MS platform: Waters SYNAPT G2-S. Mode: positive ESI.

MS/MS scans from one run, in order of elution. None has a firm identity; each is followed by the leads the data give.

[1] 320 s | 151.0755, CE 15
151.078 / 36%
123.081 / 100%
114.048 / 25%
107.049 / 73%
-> Ion C9H11O2+, likely [M+H]+ of C9H10O2; structure open. Estimated probability 0.83.
Ranked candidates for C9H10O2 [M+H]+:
  2-Ethyl-4-(2-furanyl)-2-propenal, CCC(C=O)=Cc1ccco1, p=30%
  (4-methylcyclohepta-1,3,5-trien-1-yl) formate, CC1=CC=C(OC=O)CC=C1, p=8%
  2-[(5Z)-5-ethylidene-4-oxocyclopent-2-en-1-yl]acetaldehyde, CC=C1C(=O)C=CC1CC=O, p=4%
  other, p=58%
Peaks:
  m/z 107.049 C7H7O+ loss of C2H4O
  m/z 123.081 C8H11O+ loss of CO

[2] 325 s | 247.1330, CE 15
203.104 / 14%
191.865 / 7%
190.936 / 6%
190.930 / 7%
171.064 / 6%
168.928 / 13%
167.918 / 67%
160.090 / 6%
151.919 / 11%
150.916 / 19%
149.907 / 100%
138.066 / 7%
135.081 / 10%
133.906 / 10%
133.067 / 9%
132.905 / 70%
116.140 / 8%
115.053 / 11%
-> Ion formula probably C15H19O3+. Some main peaks are unassigned, so the spectrum may be mixed.

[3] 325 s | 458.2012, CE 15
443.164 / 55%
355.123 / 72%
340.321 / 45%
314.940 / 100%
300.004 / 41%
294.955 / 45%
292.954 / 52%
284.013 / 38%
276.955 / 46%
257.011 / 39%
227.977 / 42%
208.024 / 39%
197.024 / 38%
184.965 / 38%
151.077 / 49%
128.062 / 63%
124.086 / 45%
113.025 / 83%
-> Composition C21H32NO10+; not identified further. This scan alone may not settle the call. Some main peaks are unassigned, so the spectrum may be mixed.

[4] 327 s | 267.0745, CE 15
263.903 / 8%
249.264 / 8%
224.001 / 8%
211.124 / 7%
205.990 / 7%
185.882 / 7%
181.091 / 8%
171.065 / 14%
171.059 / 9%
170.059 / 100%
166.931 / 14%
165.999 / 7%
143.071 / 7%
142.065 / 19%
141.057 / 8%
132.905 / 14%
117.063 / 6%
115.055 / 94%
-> Ion formula probably C13H12N2NaO3+. This scan alone may not settle the call. Estimated probability 0.76.
Ranked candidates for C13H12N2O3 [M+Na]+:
  2-[3-(1H-indol-2-yl)prop-2-enoylamino]acetic acid, O=C(O)CNC(=O)C=Cc1cc2ccccc2[nH]1, p=11%
  Indolyl-3-acryloylglycine, O=C(O)CNC(=O)C=Cc1c[nH]c2ccccc12, p=4%
  other, p=85%
Peaks:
  m/z 115.055 C9H7+
  m/z 142.065 C10H8N+

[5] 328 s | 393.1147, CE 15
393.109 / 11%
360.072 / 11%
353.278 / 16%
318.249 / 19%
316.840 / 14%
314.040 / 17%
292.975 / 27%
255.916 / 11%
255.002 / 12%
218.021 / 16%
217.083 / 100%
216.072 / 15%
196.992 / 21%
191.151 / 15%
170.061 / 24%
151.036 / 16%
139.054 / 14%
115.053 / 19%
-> Mass differences fit C6H8O6 to 217.083. No confident formula. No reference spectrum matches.

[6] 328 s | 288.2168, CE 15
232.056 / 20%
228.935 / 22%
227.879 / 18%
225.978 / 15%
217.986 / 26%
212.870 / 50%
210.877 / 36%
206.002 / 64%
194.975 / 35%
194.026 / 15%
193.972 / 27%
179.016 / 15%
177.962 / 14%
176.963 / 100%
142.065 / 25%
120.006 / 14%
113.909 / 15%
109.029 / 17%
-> No confident formula. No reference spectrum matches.

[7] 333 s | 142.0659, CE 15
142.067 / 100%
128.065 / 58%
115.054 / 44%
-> Composition C10H8N+; not identified further. This scan alone may not settle the call. The spectrum may be mixed.

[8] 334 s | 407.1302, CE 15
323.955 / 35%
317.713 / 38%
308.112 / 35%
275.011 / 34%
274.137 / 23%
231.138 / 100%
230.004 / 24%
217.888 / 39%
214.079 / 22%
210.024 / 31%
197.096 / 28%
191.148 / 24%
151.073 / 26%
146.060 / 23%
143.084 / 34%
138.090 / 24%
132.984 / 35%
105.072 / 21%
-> No confident formula. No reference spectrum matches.

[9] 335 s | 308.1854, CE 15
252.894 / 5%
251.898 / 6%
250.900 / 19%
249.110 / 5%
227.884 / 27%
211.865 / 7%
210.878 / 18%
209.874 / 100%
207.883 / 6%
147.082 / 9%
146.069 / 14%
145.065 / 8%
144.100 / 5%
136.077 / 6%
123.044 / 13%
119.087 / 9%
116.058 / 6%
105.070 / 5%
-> Ion formula probably C17H26NO4+. Some main peaks are unassigned, so the spectrum may be mixed.

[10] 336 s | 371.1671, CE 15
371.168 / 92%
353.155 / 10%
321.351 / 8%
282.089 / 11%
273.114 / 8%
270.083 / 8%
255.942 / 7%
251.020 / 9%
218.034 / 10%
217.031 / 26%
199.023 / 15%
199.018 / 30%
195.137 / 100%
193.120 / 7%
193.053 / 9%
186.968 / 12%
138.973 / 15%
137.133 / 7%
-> Ion formula probably C16H28NaO8+. Estimated probability 0.59.
Peaks:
  m/z 137.133 C10H17+
  m/z 193.120 C10H18NaO2+
  m/z 195.137 C10H20NaO2+
  m/z 217.031 C6H10NaO7+
  m/z 353.155 C16H26NaO7+ loss of H2O
  m/z 371.168 C16H28NaO8+ (precursor)

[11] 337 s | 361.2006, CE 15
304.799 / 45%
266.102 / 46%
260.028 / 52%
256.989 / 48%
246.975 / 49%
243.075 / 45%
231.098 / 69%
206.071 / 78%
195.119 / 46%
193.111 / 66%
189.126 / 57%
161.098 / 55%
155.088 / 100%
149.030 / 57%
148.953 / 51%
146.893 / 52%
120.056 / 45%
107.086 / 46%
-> Ion formula probably C21H29O5+. Some main peaks are unassigned, so the spectrum may be mixed.

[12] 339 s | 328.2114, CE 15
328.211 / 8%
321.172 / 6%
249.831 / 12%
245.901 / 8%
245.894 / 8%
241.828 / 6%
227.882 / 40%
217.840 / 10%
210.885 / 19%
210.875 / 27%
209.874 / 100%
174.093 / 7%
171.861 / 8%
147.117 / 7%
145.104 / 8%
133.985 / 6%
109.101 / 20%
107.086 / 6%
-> Ion formula probably C17H30NO5+. This ion alone may not settle the call. Some main peaks are unassigned, so the spectrum may be mixed.

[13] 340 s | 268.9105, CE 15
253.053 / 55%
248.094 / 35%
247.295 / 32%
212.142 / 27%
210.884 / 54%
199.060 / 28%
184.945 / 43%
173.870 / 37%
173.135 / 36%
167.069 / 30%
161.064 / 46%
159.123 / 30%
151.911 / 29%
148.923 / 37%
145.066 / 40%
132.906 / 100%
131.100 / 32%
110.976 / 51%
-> No confident formula. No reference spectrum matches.

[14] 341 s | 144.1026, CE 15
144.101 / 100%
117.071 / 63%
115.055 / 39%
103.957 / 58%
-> Ion formula probably C7H14NO2+. This scan alone may not settle the call. Some main peaks are unassigned, so the spectrum may be mixed. The spectrum may be mixed.

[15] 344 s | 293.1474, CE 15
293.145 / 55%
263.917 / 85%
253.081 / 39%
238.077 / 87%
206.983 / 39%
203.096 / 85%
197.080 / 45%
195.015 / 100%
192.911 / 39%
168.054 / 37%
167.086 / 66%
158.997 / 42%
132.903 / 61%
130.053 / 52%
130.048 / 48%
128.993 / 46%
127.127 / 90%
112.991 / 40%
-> Composition C13H22N2NaO4+; not identified further. This scan alone may not settle the call. Some main peaks are unassigned, so the spectrum may be mixed.

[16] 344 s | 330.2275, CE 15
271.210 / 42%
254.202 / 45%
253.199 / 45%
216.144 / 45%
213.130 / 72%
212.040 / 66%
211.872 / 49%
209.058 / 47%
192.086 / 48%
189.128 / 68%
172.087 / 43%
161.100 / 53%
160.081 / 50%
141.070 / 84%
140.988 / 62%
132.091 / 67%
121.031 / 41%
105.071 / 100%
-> Ion formula probably C17H32NO5+. This scan alone may not settle the call. Some main peaks are unassigned, so the spectrum may be mixed.

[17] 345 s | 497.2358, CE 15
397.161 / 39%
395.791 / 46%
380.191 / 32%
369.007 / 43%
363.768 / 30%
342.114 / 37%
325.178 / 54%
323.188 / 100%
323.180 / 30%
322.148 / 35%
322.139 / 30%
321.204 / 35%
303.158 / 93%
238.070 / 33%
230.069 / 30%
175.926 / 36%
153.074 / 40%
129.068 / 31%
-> Ion formula probably C25H37O10+. This ion alone may not settle the call. Some main peaks are unassigned, so the spectrum may be mixed.

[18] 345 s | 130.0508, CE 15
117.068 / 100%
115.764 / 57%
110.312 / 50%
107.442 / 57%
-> Ion formula probably C5H8NO3+. This scan alone may not settle the call. Some main peaks are unassigned, so the spectrum may be mixed.

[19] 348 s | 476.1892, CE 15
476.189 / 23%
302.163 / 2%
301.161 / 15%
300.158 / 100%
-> Ion C22H31NNaO9+, likely [M+Na]+ of C22H31NO9; structure open. This ion alone may not settle the call. Estimated probability 0.89.
Peaks:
  m/z 300.158 C16H23NNaO3+
  m/z 476.189 C22H31NNaO9+ (precursor)

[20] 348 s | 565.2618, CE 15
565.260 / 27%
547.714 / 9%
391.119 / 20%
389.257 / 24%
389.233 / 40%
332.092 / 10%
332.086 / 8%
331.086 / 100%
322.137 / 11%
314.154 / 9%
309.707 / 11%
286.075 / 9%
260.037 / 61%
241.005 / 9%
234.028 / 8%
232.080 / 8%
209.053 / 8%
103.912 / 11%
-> Ion C27H42NaO11+, likely [M+Na]+ of C27H42O11; structure open. This scan alone may not settle the call. Estimated probability 0.92.
Ranked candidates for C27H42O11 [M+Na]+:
  Cortolone-3-glucuronide, CC12CC(OC3OC(C(=O)O)C(O)C(O)C3O)CCC1CCC1C2C(=O)CC2(C)C1CCC2(O)C(O)CO, p=19%
  CC12CCC(O)CC1CCC1C2C(O)CC2(C)C1CCC2(O)C(=O)COC1OC(C(=O)O)C(O)C(O)C1O, p=10%
  CC12CCC(OC3OC(C(=O)O)C(O)C(O)C3O)CC1CCC1C2C(O)CC2(C)C1CCC2(O)C(=O)CO, p=7%
  CC12CC(=O)C(OC3OC(C(=O)O)C(O)C(O)C3O)CC1CCC1C2C(O)CC2(C)C1CCC2(O)CCO, p=5%
  other, p=59%
Peaks:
  m/z 389.257 C20H37O7+
  m/z 391.119 C14H24NaO11+
  m/z 565.260 C27H42NaO11+ (precursor)

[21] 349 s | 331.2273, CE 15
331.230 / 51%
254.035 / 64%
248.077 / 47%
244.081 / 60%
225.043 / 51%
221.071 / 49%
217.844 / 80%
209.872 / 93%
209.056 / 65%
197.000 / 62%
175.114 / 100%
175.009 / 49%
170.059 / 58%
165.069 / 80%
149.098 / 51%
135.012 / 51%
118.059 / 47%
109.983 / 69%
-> Composition C21H31O3+; not identified further. This scan alone may not settle the call. Some main peaks are unassigned, so the spectrum may be mixed.

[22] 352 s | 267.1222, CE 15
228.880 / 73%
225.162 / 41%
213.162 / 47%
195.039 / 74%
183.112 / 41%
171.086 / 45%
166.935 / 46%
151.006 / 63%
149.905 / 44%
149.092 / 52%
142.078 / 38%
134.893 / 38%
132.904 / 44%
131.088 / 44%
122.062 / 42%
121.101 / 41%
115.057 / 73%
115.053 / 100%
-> Ion formula probably C14H19O5+. This scan alone may not settle the call. Some main peaks are unassigned, so the spectrum may be mixed.

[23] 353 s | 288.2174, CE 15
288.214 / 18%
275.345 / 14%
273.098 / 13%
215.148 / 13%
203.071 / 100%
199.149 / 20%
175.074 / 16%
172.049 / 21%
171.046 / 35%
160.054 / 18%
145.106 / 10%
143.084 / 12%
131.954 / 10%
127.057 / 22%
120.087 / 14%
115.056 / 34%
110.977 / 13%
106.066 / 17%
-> Ion formula probably C15H30NO4+. This scan alone may not settle the call. Some main peaks are unassigned, so the spectrum may be mixed.

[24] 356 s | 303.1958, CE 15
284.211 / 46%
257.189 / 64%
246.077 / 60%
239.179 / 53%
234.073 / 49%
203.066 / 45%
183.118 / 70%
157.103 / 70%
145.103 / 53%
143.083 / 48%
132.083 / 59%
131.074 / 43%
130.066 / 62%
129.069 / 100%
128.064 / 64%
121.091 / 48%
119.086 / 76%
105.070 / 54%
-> Composition C19H27O3+; not identified further. Some main peaks are unassigned, so the spectrum may be mixed.

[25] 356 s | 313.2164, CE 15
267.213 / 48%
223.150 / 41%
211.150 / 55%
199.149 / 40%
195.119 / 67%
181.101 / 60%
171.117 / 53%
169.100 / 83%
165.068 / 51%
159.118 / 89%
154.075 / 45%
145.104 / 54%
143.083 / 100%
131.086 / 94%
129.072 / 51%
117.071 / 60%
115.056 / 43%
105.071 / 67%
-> Ion formula probably C21H29O2+.
